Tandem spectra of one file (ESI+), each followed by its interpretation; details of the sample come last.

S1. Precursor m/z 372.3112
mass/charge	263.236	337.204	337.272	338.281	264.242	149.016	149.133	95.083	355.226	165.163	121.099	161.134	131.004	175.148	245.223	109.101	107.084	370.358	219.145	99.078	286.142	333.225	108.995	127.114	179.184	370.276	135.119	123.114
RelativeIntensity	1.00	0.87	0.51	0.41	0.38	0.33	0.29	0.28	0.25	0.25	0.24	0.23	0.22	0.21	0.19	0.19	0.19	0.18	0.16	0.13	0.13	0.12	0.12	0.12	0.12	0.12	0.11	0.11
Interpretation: Ion formula probably C21H42NO4+. Much of the strong signal is not assigned to this ion. Retention time: 9.2 min.

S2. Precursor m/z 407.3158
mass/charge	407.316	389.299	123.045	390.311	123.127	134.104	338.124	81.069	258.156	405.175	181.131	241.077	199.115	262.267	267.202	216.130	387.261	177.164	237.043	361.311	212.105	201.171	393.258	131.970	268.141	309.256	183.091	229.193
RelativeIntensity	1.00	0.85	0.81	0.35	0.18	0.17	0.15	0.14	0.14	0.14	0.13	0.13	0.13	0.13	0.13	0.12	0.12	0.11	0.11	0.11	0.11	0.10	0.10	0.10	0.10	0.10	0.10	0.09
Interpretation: Likely formula C25H42O4 ([M+H]+, ion C25H43O4+). Much of the strong signal is not assigned to this ion. Retention time: 9.3 min.

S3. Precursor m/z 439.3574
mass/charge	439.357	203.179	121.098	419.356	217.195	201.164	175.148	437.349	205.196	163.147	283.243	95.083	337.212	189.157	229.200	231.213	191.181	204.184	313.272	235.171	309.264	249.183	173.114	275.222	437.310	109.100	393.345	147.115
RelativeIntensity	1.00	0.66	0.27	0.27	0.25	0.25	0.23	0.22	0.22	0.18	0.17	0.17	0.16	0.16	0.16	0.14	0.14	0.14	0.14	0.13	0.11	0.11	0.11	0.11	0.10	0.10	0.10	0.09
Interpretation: Composition C30H47O2+; not identified further. Retention time: 9.2 min.

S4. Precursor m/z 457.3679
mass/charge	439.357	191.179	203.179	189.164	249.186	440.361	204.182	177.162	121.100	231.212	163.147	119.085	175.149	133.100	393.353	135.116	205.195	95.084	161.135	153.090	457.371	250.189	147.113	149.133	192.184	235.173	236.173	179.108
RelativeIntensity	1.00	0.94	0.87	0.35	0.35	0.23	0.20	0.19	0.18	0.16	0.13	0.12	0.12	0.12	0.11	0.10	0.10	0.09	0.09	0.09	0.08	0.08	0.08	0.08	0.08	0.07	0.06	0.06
label	C30H47O2+ (H2O lost)	C14H23+	C15H23+	C14H21+	-	-	-	-	-	-	C12H19+	C9H11+	C13H19+	C10H13+	-	C10H15+	C15H25+	C7H11+	-	C9H13O2+	C30H49O3+ (precursor)	-	-	-	-	-	-	-
Interpretation: [M+H]+ of C30H48O3; a weak lead is Oleanolic acid, CC1(C)CCC2(C(=O)O)CCC3(C)C(=CCC4C5(C)CCC(O)C(C)(C)C5CCC43C)C2C1 or something close to it. Likely class: Prenol lipids. Retention time: 9.2 min.
Chance of each structure for C30H48O3 [M+H]+: Oleanolic acid, CC1(C)CCC2(C(=O)O)CCC3(C)C(=CCC4C5(C)CCC(O)C(C)(C)C5CCC43C)C2C1 0.20 | Ursolic acid, CC1CCC2(C(=O)O)CCC3(C)C(=CCC4C5(C)CCC(O)C(C)(C)C5CCC43C)C2C1C 0.12 | Katonic acid, CC1(C(=O)O)CCC2(C)CCC3(C)C(=CCC4C5(C)CCC(O)C(C)(C)C5CCC43C)C2C1 0.07 | Ursolic acid (Malol), CC1CC(C(=O)O)C2CCC3(C)C(=CCC4C5(C)CCC(O)C(C)(C)C5CCC43C)C2C1C 0.05 | Oleanolic Acid (Caryophyllin), CC1(C)CC(C(=O)O)C2CCC3(C)C(=CCC4C5(C)CCC(O)C(C)(C)C5CCC43C)C2C1 0.05 | none of these 0.51

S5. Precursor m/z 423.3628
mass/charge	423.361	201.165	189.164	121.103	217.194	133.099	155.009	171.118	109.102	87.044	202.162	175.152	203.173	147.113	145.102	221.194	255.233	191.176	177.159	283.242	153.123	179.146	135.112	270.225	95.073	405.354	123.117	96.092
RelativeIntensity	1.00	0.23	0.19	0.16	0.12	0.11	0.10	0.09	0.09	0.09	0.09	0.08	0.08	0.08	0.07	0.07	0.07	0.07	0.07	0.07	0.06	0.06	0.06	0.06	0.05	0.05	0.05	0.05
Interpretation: Composition C30H47O+; not identified further. A better scan would help confirm this. Retention time: 9.3 min.

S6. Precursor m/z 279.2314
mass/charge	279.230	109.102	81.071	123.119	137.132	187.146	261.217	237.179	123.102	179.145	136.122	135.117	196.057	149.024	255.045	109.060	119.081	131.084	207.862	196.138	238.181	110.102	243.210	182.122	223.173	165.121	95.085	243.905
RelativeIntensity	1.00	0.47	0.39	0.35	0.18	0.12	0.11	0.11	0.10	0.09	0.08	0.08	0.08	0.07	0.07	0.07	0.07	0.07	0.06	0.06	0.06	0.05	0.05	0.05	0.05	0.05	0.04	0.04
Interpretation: Neutral losses: 2 H2O to 243.210. Small ions: 137.132 C10H17+, 135.117 C10H15+, 109.102 C8H13+, 95.085 C7H11+. Retention time: 9.3 min.

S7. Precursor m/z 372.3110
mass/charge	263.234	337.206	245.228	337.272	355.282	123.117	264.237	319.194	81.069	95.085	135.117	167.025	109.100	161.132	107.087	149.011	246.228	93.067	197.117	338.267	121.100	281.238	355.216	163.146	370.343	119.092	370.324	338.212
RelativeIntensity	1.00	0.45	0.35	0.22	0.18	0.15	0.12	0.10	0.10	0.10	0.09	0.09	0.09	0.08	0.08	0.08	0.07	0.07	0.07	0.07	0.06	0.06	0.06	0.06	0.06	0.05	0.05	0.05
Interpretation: Ion formula probably C21H42NO4+. A better scan would help confirm this. Retention time: 9.1 min.

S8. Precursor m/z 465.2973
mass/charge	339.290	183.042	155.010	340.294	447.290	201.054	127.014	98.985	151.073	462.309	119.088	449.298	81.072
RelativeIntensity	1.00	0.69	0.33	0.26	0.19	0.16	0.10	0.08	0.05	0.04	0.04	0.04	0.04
label	C21H39O3+	C5H12O5P+	C3H8O5P+	-	-	-	C2H8O4P+	-	-	-	-	-	-
Interpretation: Likely formula C23H45O7P ([M+H]+, ion C23H46O7P+). Likely class: Glycerophospholipids. A better scan would help confirm this. Retention time: 9.3 min.
Chance of each structure for C23H45O7P [M+H]+: CCCCCCCCC=CCCCCCCCC(=O)OCC(O)COP(=O)(O)OCC 0.45 | CCCCCCCCC=CCCCCCCCC(=O)OCC(O)COP(=O)(OC)OC 0.16 | none of these 0.39

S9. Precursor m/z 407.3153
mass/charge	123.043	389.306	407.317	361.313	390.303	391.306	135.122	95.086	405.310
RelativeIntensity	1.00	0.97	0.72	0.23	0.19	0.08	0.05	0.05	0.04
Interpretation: Ion formula probably C25H43O4+. A better scan would help confirm this. Retention time: 9.2 min.

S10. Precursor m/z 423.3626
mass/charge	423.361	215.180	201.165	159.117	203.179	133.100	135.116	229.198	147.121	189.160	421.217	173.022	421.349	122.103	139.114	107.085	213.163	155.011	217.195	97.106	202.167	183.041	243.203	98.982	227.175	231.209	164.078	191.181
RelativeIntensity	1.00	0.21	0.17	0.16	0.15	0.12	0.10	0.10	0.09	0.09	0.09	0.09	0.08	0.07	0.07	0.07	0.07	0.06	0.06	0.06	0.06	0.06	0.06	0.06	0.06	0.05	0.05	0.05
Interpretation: Composition C30H47O+; not identified further. A better scan would help confirm this. Retention time: 9.3 min.

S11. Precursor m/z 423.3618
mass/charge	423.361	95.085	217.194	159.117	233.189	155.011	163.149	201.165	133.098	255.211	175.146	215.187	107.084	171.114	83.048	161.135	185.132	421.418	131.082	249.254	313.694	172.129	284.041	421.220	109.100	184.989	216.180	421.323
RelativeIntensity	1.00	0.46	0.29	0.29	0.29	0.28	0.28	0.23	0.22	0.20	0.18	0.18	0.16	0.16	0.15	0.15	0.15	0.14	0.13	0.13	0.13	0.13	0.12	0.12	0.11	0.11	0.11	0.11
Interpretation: Composition C30H47O+; not identified further. Retention time: 9.3 min.

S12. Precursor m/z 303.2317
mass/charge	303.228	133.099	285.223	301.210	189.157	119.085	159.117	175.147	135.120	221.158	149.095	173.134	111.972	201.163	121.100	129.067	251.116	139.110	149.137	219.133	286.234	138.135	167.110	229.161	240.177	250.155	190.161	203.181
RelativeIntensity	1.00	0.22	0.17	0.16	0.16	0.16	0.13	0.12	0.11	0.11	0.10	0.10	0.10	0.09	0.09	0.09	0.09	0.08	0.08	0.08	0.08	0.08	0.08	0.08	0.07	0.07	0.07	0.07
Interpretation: Small ions: 119.085 C9H11+. Retention time: 9.2 min.

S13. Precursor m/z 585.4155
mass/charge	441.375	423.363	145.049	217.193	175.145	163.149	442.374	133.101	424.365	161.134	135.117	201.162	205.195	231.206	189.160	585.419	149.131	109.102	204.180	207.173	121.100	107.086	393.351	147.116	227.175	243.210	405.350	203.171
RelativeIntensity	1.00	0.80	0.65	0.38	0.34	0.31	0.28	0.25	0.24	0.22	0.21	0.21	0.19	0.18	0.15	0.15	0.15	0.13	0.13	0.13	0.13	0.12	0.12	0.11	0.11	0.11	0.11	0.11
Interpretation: Neutral losses: C6H10O5 to 423.363. Small ions: 133.101 C10H13+. Retention time: 9.3 min.

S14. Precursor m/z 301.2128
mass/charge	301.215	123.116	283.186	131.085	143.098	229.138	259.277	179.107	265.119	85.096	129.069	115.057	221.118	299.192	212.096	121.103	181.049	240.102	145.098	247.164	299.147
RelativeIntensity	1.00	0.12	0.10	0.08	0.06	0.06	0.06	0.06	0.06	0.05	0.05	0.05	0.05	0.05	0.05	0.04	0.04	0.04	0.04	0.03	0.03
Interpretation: Composition C18H30NaO2+; not identified further. Another ion of the same compound would help confirm this. Retention time: 9.2 min.

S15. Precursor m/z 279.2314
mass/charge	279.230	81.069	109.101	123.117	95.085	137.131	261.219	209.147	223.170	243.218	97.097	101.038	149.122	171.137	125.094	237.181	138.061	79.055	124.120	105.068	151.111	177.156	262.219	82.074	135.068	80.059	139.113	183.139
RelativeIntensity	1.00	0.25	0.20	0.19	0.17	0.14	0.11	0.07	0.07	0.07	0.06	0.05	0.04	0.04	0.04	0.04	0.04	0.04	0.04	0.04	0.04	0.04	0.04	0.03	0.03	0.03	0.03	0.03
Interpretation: Small ions: 151.111 C10H15O+, 123.117 C9H15+, 109.101 C8H13+, 81.069 C6H9+. Retention time: 9.2 min.

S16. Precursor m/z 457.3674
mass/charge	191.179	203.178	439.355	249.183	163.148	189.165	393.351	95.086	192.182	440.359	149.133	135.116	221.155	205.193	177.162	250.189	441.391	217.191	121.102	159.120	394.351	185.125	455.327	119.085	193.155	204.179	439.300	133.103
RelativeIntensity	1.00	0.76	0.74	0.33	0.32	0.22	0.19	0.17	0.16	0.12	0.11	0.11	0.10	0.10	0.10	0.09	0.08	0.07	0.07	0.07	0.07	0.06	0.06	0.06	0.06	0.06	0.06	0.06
label	C14H23+	C15H23+	C30H47O2+ (H2O lost)	-	C12H19+	-	C29H45+ (CH2O2 + H2O lost)	C7H11+	-	-	-	C10H15+	-	-	-	-	-	-	C9H13+	-	-	-	-	C9H11+	-	-	-	-
Interpretation: [M+H]+ of C30H48O3; a weak lead is Oleanolic acid, CC1(C)CCC2(C(=O)O)CCC3(C)C(=CCC4C5(C)CCC(O)C(C)(C)C5CCC43C)C2C1 or something close to it. Likely class: Prenol lipids. Retention time: 9.2 min.
Chance of each structure for C30H48O3 [M+H]+: Oleanolic acid, CC1(C)CCC2(C(=O)O)CCC3(C)C(=CCC4C5(C)CCC(O)C(C)(C)C5CCC43C)C2C1 0.20 | Ursolic acid, CC1CCC2(C(=O)O)CCC3(C)C(=CCC4C5(C)CCC(O)C(C)(C)C5CCC43C)C2C1C 0.12 | Katonic acid, CC1(C(=O)O)CCC2(C)CCC3(C)C(=CCC4C5(C)CCC(O)C(C)(C)C5CCC43C)C2C1 0.07 | Ursolic acid (Malol), CC1CC(C(=O)O)C2CCC3(C)C(=CCC4C5(C)CCC(O)C(C)(C)C5CCC43C)C2C1C 0.05 | Oleanolic Acid (Caryophyllin), CC1(C)CC(C(=O)O)C2CCC3(C)C(=CCC4C5(C)CCC(O)C(C)(C)C5CCC43C)C2C1 0.05 | none of these 0.51

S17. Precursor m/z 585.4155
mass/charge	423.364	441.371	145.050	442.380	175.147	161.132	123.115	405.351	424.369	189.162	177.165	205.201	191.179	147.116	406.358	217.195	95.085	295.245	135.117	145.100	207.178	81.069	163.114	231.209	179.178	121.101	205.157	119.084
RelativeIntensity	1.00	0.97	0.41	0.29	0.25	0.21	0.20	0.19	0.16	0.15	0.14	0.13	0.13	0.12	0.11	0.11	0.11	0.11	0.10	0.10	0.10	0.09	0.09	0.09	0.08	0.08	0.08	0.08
label	-	C30H49O2+	C6H9O4+	C30H50O2+•	C13H19+	C12H17+	-	C30H45+	-	-	-	-	C14H23+	C11H15+	C30H46+•	C16H25+	C7H11+	-	C10H15+	-	-	C6H9+	-	-	C13H23+	C9H13+	-	-
Interpretation: Ion formula probably C36H57O6+. Retention time: 9.3 min.

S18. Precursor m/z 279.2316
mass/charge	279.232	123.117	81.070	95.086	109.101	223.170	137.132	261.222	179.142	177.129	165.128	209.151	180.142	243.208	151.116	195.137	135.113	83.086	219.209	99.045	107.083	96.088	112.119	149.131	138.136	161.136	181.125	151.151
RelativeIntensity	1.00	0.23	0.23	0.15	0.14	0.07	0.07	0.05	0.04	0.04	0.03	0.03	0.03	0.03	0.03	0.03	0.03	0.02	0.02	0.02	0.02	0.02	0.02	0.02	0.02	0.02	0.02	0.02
label	C18H31O2+ (precursor)	C9H15+	C6H9+	C7H11+	C8H13+	-	C10H17+	-	C12H19O+	-	C11H17O+	-	-	-	-	C12H19O2+ (C6H12 lost)	-	C6H11+	-	-	-	-	-	-	-	-	-	-
Interpretation: Composition C18H31O2+; not identified further. Likely class: Fatty Acyls. Retention time: 9.2 min.

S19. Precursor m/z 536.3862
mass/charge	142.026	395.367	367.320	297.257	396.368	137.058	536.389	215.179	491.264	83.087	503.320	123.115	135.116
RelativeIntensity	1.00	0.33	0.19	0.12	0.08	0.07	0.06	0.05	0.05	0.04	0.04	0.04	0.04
label	C2H9NO4P+	C29H47+	-	C22H33+	-	-	C31H55NO4P+ (precursor)	C16H23+	-	-	-	-	C10H15+
Interpretation: Ion formula probably C31H55NO4P+. Retention time: 9.3 min.

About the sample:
Sample origin: Mus musculus
Acquired on: Bruker impact HD (Q-TOF)
Run details: time: embryonic day 15.5
Title: Maternal and fetal metabolites during MIA (mosue) E15.5
